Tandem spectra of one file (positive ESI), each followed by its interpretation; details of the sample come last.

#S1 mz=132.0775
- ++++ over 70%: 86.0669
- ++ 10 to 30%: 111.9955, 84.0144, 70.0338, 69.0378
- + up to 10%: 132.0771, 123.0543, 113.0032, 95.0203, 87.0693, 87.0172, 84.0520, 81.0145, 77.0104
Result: The ion is C4H10N3O2+. This scan alone may not settle the call. Much of the strong signal is not assigned to this ion. Observed at 0.3 min.

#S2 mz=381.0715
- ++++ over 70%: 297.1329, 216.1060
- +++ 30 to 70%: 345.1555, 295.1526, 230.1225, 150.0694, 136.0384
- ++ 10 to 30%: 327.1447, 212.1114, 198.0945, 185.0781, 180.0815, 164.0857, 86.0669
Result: Likely inorganic or metal-containing ion. This scan alone may not settle the call. Observed at 0.3 min.

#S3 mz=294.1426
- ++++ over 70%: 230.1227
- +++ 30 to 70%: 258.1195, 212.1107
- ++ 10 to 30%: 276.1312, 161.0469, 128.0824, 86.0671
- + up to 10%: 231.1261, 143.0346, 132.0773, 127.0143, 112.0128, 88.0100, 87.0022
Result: Losses from the precursor: H2O to 276.1312. No confident formula. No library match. Observed at 0.4 min.

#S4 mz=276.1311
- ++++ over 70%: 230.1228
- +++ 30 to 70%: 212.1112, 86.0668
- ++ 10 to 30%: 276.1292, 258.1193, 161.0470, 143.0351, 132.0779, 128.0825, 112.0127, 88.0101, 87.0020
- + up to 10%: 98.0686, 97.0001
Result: Losses from the precursor: H2O to 258.1193. No confident formula. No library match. Observed at 0.4 min.

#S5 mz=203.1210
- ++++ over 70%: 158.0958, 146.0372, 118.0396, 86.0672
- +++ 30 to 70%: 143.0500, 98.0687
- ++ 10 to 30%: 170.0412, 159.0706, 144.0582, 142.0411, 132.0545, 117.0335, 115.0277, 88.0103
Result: No confident formula. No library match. Observed at 0.5 min.

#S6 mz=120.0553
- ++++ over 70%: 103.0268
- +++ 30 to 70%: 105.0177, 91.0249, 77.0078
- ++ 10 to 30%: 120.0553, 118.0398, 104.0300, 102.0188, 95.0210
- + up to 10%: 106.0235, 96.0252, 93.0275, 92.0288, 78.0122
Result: Small ions: 118.0398 C6H4N3+. No confident formula. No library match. Observed at 0.5 min.

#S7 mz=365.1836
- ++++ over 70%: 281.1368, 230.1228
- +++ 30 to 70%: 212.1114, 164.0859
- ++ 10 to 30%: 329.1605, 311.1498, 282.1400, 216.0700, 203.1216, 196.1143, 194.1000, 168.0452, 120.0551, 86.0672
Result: Losses from the precursor: 2 H2O to 329.1605, 3 H2O to 311.1498. Small ions: 120.0551 C6H6N3+. No confident formula. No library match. Observed at 0.5 min.

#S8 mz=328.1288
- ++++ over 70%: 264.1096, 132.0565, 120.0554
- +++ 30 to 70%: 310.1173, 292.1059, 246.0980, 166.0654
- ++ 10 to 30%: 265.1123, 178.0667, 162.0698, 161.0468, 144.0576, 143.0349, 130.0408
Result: Losses from the precursor: H2O to 310.1173, 2 H2O to 292.1059. Small ions: 120.0554 C6H6N3+. No confident formula. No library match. Observed at 0.6 min.

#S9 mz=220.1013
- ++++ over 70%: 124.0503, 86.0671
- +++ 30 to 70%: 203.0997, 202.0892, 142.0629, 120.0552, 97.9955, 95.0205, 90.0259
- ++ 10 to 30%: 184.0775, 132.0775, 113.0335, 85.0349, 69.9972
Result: Losses from the precursor: H2O to 202.0892. No confident formula. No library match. Observed at 0.6 min.

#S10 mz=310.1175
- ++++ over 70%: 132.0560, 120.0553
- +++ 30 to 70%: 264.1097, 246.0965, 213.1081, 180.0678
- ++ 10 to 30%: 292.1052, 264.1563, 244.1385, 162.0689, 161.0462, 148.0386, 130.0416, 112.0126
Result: Losses from the precursor: H2O to 292.1052. Small ions: 120.0553 C6H6N3+. Ranked ion formulas (unconfirmed): C10H21N3O6P+, score 0.11. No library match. Observed at 0.6 min.

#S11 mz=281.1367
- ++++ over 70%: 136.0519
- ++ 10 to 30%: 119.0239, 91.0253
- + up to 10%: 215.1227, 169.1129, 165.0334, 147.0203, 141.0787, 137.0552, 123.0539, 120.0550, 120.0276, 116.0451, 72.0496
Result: Ion formula probably C11H17N6O3+. Observed at 0.7 min.
Peak assignments: 116.0451 C3H6N3O2+; 120.0550 C6H6N3+

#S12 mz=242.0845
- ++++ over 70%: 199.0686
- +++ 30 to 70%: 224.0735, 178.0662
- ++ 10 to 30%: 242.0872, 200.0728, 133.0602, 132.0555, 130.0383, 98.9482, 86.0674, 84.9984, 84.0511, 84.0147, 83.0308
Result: Losses from the precursor: H2O to 224.0735. No confident formula. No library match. Observed at 0.7 min.

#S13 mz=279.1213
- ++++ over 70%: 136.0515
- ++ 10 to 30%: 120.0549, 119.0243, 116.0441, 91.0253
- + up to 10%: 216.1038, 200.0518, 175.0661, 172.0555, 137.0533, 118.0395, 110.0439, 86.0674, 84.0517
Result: Small ions: 120.0549 C6H6N3+, 118.0395 C6H4N3+. No confident formula. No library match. Observed at 0.8 min.

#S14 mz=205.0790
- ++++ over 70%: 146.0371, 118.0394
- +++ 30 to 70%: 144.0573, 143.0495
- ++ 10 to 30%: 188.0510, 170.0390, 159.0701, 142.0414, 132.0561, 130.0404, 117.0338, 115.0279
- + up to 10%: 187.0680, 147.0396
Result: Losses from the precursor: NH3 to 188.0510. No confident formula. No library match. Observed at 0.8 min.

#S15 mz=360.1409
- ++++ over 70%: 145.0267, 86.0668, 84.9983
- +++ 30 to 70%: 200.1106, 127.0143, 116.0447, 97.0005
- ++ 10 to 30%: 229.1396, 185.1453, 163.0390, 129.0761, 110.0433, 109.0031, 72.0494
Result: No confident formula. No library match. Observed at 0.9 min.

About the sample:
Sample origin: Tricholoma pardinum
MS platform: impact HD
Material: mushroom fruiting body tissue
Extract: methanol
Setting: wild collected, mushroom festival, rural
Title: Mount Pisgah Mushrooms 2019 Samples
